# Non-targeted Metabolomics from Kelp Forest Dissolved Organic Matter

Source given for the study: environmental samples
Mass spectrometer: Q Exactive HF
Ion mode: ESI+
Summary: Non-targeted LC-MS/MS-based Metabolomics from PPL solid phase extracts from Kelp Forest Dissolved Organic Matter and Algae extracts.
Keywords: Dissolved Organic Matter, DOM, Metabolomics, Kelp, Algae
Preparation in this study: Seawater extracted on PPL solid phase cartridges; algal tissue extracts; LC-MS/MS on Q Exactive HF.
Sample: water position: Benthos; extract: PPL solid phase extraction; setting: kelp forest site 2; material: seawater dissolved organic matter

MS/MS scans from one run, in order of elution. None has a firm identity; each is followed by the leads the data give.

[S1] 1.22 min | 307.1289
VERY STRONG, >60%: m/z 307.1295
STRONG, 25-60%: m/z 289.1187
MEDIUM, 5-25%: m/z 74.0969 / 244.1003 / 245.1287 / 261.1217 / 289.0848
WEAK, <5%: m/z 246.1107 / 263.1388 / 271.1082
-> Likely formula C15H18N2O5 ([M+H]+, ion C15H19N2O5+). A better scan would help confirm this.
Fragment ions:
  307.1295: C15H19N2O5+ precursor
  289.1187: C15H17N2O4+ (H2O lost)
  271.1082: C15H15N2O3+ (2 H2O lost)
  263.1388: C14H19N2O3+ (CO2 lost)
  245.1287: C14H17N2O2+ (CH2O3 lost)
  74.0969: C4H12N+

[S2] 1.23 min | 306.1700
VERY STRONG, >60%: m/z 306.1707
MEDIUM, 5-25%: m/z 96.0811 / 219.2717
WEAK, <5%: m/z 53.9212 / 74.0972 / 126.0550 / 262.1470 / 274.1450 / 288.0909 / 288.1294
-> Ion formula C17H24NO4+; adduct and structure open. A better scan would help confirm this.

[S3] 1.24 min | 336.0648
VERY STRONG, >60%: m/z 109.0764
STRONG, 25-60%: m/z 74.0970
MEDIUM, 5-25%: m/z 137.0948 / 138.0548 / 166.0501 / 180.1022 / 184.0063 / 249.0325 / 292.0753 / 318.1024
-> Losses from the precursor: CO2 to 292.0753. Candidate ion formulas, none certain: C14H14N3O5S+ (50% of fragment height). If right, neutral C14H13N3O5S, [M+H]+. Under C14H14N3O5S+: peaks explained: 292.0753 C13H14N3O3S+, 184.0063 C7H6NO3S+, 166.0501 C8H8NO3+, 138.0548 C7H8NO2+, 109.0764 C6H9N2+. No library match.

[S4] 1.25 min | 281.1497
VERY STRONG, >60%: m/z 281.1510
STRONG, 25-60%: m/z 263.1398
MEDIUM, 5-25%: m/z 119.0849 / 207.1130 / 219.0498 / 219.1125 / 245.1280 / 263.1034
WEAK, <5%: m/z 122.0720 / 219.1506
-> Tentative composition C14H21N2O4+.

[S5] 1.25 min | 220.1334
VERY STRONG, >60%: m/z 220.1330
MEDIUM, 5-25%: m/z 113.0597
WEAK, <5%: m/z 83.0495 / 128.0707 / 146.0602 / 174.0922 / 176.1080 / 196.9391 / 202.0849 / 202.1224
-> Likely formula C13H17NO2 ([M+H]+, ion C13H18NO2+).
Structure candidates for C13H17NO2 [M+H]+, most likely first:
  N-(4-methylphenyl)-5-oxohexanamide, CC(=O)CCCC(=O)Nc1ccc(C)cc1 (31%)
  Fuzanin D, Cc1cccnc1C=CC=CC(O)C(C)O (12%)
  N-benzyl-5-oxohexanamide, CC(=O)CCCC(=O)NCc1ccccc1 (6%)
  N-[4-(2-hydroxyethyl)phenyl]-2-methylbut-2-enamide, CC=C(C)C(=O)Nc1ccc(CCO)cc1 (5%)
  N-[4-(2-hydroxyethyl)phenyl]-3-methylbut-2-enamide, CC(C)=CC(=O)Nc1ccc(CCO)cc1 (4%)
  other (42%)
Fragment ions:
  220.1330: C13H18NO2+ precursor
  202.1224: C13H16NO+ (H2O lost)
  176.1080: C11H14NO+ (C2H4O lost)
  174.0922: C11H12NO+ (C2H6O lost)
  146.0602: C9H8NO+ (C4H10O lost)
  128.0707: C6H10NO2+ (C7H8 lost)
  113.0597: C6H9O2+
  83.0495: C5H7O+

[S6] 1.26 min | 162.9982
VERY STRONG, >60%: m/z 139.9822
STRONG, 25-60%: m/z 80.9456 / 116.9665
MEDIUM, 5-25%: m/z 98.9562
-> Reads as inorganic or metal-containing ion.

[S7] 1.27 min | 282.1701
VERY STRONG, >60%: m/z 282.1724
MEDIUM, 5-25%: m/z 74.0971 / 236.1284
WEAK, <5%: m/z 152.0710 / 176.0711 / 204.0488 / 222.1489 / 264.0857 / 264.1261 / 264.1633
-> Likely formula C15H23NO4 ([M+H]+, ion C15H24NO4+).
Fragment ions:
  282.1724: C15H24NO4+ precursor
  236.1284: C13H18NO3+ (C2H6O lost)
  222.1489: C13H20NO2+ (C2H4O2 lost)
  152.0710: C8H10NO2+
  74.0971: C4H12N+

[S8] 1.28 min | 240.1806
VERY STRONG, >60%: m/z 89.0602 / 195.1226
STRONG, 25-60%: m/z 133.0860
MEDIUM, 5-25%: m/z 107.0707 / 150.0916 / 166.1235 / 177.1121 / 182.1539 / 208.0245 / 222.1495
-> Tentative composition C10H26NO5+.
Structure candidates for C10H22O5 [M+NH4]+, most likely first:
  3,6,9,12-Tetraoxatetradecan-1-ol, CCOCCOCCOCCOCCO (23%)
  other (77%)
Fragment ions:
  195.1226: C8H19O5+ (C2H7N lost)
  177.1121: C8H17O4+ (C2H9NO lost)
  107.0707: C4H11O3+
  89.0602: C4H9O2+

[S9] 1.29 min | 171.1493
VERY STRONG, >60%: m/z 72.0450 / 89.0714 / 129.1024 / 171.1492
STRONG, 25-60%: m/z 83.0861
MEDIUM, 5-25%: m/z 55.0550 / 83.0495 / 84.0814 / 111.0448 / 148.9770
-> Likely formula C9H18N2O ([M+H]+, ion C9H19N2O+).
Structure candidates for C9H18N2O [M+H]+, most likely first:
  3-Cyclohexyl-1,1-dimethylurea, CN(C)C(=O)NC1CCCCC1 (13%)
  other (87%)
Fragment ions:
  171.1492: C9H19N2O+ precursor
  129.1024: C6H13N2O+ (C3H6 lost)
  89.0714: C3H9N2O+ (C6H10 lost)
  84.0814: C5H10N+ (C4H9NO lost)
  83.0861: C6H11+ (C3H8N2O lost)
  83.0495: C5H7O+ (C4H12N2 lost)
  72.0450: C3H6NO+ (C6H13N lost)
  55.0550: C4H7+

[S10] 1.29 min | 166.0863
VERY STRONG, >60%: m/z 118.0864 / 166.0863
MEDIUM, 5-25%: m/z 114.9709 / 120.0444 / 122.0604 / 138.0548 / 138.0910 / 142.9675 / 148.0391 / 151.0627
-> Ion formula C9H12NO2+; adduct and structure open.

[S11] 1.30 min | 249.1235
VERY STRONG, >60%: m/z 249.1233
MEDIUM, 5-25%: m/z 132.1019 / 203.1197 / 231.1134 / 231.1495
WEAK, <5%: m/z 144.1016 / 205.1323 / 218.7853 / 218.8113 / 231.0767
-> Tentative composition C13H17N2O3+.

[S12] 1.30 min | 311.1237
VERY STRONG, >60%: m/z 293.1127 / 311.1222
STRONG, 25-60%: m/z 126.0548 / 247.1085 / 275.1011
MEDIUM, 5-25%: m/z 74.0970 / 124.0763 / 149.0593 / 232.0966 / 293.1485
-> Likely formula C14H18N2O6 ([M+H]+, ion C14H19N2O6+).

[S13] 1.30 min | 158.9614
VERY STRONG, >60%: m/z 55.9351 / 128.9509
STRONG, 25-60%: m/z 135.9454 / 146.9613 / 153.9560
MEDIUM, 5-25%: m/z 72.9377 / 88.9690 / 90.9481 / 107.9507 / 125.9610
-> Reads as inorganic or metal-containing ion.

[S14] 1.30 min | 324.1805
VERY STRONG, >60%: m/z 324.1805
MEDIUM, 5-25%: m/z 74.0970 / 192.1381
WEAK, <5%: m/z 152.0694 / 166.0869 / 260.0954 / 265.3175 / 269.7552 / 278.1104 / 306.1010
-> Tentative composition C17H26NO5+. A better scan would help confirm this.

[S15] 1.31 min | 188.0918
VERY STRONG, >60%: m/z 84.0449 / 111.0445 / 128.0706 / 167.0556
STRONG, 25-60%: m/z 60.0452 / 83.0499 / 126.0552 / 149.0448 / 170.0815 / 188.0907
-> Ion formula C8H14NO4+; adduct and structure open. Class: Organooxygen compounds.
Structure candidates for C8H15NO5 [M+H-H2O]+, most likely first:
  2-(Acetylamino)-2,6-Dideoxy-Alpha-Galactopyranose, CC(=O)NC1C(O)OC(C)C(O)C1O (30%)
  3-acetamido-3,6-dideoxy-glucose, CC(=O)NC1C(O)C(C)OC(O)C1O (17%)
  other (53%)
Fragment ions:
  188.0907: C8H14NO4+ precursor
  170.0815: C8H12NO3+ (H2O lost)
  128.0706: C6H10NO2+ (C2H4O2 lost)
  126.0552: C6H8NO2+ (C2H6O2 lost)
  111.0445: C6H7O2+ (C2H7NO2 lost)
  84.0449: C4H6NO+
  83.0499: C5H7O+
  60.0452: C2H6NO+

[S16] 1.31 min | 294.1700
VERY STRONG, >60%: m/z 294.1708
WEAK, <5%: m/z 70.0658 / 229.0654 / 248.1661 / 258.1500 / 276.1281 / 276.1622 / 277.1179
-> Tentative composition C16H24NO4+.

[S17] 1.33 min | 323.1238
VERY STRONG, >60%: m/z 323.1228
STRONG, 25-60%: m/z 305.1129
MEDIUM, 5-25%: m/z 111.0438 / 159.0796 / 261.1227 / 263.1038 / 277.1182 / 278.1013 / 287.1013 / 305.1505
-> Likely formula C15H18N2O6 ([M+H]+, ion C15H19N2O6+).

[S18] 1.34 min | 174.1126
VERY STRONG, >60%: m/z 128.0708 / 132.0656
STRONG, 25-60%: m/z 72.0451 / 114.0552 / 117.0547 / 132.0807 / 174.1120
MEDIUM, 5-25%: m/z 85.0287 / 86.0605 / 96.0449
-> Likely formula C8H15NO3 ([M+H]+, ion C8H16NO3+).
Fragment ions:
  174.1120: C8H16NO3+ precursor
  132.0656: C5H10NO3+ (C3H6 lost)
  128.0708: C6H10NO2+ (C2H6O lost)
  117.0547: C5H9O3+ (C3H7N lost)
  114.0552: C5H8NO2+ (C3H8O lost)
  96.0449: C5H6NO+ (C3H10O2 lost)
  86.0605: C4H8NO+ (C4H8O2 lost)
  85.0287: C4H5O2+ (C4H11NO lost)
  72.0451: C3H6NO+

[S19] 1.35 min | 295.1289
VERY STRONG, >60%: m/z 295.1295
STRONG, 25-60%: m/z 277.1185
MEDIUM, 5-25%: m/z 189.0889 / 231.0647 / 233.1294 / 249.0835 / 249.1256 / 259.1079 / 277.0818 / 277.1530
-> Ion formula C14H19N2O5+; adduct and structure open. A better scan would help confirm this.

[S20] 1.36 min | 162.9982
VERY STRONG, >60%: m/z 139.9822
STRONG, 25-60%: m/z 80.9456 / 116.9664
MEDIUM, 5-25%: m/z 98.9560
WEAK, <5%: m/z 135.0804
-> Reads as inorganic or metal-containing ion.

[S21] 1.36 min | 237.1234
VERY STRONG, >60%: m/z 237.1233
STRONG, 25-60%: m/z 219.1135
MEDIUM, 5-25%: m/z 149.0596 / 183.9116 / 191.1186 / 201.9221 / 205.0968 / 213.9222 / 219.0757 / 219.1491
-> Tentative composition C12H17N2O3+.
Structure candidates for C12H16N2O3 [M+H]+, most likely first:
  Cyclobarbital, CCC1(C2=CCCCC2)C(=O)NC(=O)NC1=O (47%)
  other (53%)
Fragment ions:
  237.1233: C12H17N2O3+ precursor
  219.1135: C12H15N2O2+ (H2O lost)
  205.0968: C11H13N2O2+ (CH4O lost)
  191.1186: C11H15N2O+ (CH2O2 lost)
  149.0596: C9H9O2+ (C3H8N2O lost)

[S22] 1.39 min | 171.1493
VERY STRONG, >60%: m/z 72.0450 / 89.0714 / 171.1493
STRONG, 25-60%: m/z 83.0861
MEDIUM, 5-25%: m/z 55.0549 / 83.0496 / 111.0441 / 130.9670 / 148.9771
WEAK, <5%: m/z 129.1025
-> Likely formula C9H18N2O ([M+H]+, ion C9H19N2O+).
Structure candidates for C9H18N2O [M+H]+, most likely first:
  3-Cyclohexyl-1,1-dimethylurea, CN(C)C(=O)NC1CCCCC1 (14%)
  other (86%)
Fragment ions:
  171.1493: C9H19N2O+ precursor
  129.1025: C6H13N2O+ (C3H6 lost)
  89.0714: C3H9N2O+ (C6H10 lost)
  83.0861: C6H11+ (C3H8N2O lost)
  83.0496: C5H7O+ (C4H12N2 lost)
  72.0450: C3H6NO+ (C6H13N lost)
  55.0549: C4H7+

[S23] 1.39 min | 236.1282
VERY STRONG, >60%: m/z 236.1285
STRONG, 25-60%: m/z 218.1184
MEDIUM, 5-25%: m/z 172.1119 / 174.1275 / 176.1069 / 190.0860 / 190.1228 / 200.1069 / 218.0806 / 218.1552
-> Likely formula C13H17NO3 ([M+H]+, ion C13H18NO3+).
Structure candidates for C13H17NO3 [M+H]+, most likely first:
  Virosine B, O=C1C=C2CC3C(O)CC2(O1)C1CCCCN31 (8%)
  O=C1C=C2CC(O)C3CC2(O1)C1CCCCN31 (4%)
  other (88%)
Fragment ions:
  236.1285: C13H18NO3+ precursor
  218.1184: C13H16NO2+ (H2O lost)
  200.1069: C13H14NO+ (2 H2O lost)
  190.1228: C12H16NO+ (CH2O2 lost)
  190.0860: C11H12NO2+ (C2H6O lost)
  176.1069: C11H14NO+ (C2H4O2 lost)
  174.1275: C12H16N+ (CH2O3 lost)
  172.1119: C12H14N+ (CH2O2 + H2O lost)

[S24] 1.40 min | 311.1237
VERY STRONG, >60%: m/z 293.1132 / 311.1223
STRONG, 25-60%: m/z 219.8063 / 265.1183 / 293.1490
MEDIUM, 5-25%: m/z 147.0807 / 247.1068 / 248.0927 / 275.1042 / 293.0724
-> Tentative composition C14H19N2O6+. A better scan would help confirm this.
Fragment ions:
  311.1223: C14H19N2O6+ precursor
  293.1132: C14H17N2O5+ (H2O lost)
  275.1042: C14H15N2O4+ (2 H2O lost)
  265.1183: C13H17N2O4+ (CH2O2 lost)
  248.0927: C13H14NO4+ (CH5NO2 lost)
  147.0807: C10H11O+

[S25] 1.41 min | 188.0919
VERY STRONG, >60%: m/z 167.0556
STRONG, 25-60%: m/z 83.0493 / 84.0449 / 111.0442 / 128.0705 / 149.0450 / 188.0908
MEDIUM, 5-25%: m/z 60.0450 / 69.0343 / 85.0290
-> Ion formula C8H14NO4+; adduct and structure open.
Structure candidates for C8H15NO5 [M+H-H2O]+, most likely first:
  2-(Acetylamino)-2,6-Dideoxy-Alpha-Galactopyranose, CC(=O)NC1C(O)OC(C)C(O)C1O (30%)
  3-acetamido-3,6-dideoxy-glucose, CC(=O)NC1C(O)C(C)OC(O)C1O (17%)
  other (53%)
Fragment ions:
  188.0908: C8H14NO4+ precursor
  128.0705: C6H10NO2+ (C2H4O2 lost)
  111.0442: C6H7O2+ (C2H7NO2 lost)
  85.0290: C4H5O2+
  84.0449: C4H6NO+
  83.0493: C5H7O+
  69.0343: C4H5O+
  60.0450: C2H6NO+

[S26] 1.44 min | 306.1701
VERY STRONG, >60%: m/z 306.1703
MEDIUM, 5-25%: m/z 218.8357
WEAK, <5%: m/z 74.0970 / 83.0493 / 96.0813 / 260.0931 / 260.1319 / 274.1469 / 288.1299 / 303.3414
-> Tentative composition C17H24NO4+. A better scan would help confirm this.

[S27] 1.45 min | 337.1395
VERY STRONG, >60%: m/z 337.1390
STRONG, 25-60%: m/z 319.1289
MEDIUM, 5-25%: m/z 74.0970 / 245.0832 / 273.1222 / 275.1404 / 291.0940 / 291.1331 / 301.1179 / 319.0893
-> Tentative composition C16H21N2O6+.

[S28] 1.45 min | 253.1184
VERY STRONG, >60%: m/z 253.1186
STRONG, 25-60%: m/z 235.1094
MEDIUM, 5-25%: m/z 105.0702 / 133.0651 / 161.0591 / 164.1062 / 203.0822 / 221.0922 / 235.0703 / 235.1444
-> Likely formula C12H16N2O4 ([M+H]+, ion C12H17N2O4+).

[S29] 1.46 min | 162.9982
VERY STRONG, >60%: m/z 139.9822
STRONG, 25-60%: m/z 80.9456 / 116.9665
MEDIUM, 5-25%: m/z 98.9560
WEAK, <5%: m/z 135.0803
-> Reads as inorganic or metal-containing ion.

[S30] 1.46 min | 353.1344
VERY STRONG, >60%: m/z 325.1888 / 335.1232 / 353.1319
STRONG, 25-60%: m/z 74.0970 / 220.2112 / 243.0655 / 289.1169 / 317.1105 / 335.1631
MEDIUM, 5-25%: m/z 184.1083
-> Tentative composition C16H21N2O7+. A better scan would help confirm this.

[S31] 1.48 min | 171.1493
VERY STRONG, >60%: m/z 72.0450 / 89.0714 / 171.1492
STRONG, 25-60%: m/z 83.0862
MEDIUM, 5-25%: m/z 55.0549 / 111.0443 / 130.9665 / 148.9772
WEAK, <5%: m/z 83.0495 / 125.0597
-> Likely formula C9H18N2O ([M+H]+, ion C9H19N2O+).
Structure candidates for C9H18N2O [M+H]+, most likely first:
  3-Cyclohexyl-1,1-dimethylurea, CN(C)C(=O)NC1CCCCC1 (14%)
  other (86%)
Fragment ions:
  171.1492: C9H19N2O+ precursor
  89.0714: C3H9N2O+ (C6H10 lost)
  83.0862: C6H11+ (C3H8N2O lost)
  83.0495: C5H7O+ (C4H12N2 lost)
  72.0450: C3H6NO+ (C6H13N lost)
  55.0549: C4H7+

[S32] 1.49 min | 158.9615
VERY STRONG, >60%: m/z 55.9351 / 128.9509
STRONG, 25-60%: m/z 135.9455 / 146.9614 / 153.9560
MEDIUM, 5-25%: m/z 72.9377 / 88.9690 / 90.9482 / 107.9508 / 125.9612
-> Reads as inorganic or metal-containing ion.

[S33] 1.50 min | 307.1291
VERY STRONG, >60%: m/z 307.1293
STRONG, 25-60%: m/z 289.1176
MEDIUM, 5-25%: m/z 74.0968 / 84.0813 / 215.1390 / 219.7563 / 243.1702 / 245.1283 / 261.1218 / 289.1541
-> Tentative composition C15H19N2O5+.

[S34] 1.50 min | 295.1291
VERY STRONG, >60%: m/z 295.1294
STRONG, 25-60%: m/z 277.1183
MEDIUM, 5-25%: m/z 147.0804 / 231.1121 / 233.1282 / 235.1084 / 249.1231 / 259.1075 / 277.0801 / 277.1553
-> Tentative composition C14H19N2O5+.
Fragment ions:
  295.1294: C14H19N2O5+ precursor
  277.1183: C14H17N2O4+ (H2O lost)
  259.1075: C14H15N2O3+ (2 H2O lost)
  249.1231: C13H17N2O3+ (CH2O2 lost)
  235.1084: C12H15N2O3+ (C2H4O2 lost)
  233.1282: C13H17N2O2+ (CH2O3 lost)
  147.0804: C10H11O+
